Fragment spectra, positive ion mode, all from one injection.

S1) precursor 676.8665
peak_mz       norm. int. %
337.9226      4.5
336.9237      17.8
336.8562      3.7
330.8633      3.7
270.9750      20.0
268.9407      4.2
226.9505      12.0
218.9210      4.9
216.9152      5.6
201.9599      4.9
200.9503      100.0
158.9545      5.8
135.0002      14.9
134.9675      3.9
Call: Likely inorganic or metal-containing ion. Estimated probability 0.80. RT = 9.7 min

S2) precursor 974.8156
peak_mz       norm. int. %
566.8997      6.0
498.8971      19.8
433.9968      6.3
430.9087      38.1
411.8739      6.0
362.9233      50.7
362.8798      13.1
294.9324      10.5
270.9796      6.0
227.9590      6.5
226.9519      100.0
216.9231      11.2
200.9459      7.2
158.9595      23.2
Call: Reads as salt cluster ion (C14H14O28Na15+). Estimated probability 0.65. RT = 9.7 min

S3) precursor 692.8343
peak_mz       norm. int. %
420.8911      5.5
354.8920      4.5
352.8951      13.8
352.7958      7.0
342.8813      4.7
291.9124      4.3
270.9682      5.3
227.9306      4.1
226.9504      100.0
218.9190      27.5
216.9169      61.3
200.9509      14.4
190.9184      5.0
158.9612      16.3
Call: Likely inorganic or metal-containing ion. Estimated probability 0.80. RT = 9.7 min

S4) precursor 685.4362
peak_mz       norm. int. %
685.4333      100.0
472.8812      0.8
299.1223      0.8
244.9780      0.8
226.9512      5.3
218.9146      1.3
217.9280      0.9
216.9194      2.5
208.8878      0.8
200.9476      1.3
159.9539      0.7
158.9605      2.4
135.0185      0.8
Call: Composition C42H63NaO4P+; not identified further. This ion alone may not settle the call. RT = 9.8 min

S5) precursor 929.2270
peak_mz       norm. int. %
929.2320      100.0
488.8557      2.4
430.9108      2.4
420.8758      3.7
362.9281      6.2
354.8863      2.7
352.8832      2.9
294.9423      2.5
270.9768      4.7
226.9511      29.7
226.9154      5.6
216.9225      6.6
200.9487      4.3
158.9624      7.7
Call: Likely siloxane background ion. This scan alone may not settle the call. Estimated probability 0.93. RT = 9.8 min

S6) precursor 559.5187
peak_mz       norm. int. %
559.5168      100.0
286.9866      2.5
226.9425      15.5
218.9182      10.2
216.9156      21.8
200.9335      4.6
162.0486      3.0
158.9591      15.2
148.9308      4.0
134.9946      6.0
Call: Likely inorganic or metal-containing ion. This scan alone may not settle the call. Estimated probability 0.78. RT = 9.9 min

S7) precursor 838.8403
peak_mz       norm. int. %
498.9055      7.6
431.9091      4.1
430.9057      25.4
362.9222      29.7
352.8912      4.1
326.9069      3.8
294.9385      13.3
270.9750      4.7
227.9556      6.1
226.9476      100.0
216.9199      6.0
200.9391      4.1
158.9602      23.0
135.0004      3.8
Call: Reads as salt cluster ion (C12H8O20F6Na11+). Estimated probability 0.89. RT = 9.8 min

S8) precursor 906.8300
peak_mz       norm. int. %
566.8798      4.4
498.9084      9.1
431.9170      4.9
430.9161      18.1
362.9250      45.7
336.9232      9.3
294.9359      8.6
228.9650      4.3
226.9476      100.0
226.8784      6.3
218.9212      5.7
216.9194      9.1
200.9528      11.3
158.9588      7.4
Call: Reads as salt cluster ion (C13H13O26Na14+). Estimated probability 0.90. RT = 9.7 min

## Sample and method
Source given for the study: animalia
Mass spectrometer: maXis
Preparation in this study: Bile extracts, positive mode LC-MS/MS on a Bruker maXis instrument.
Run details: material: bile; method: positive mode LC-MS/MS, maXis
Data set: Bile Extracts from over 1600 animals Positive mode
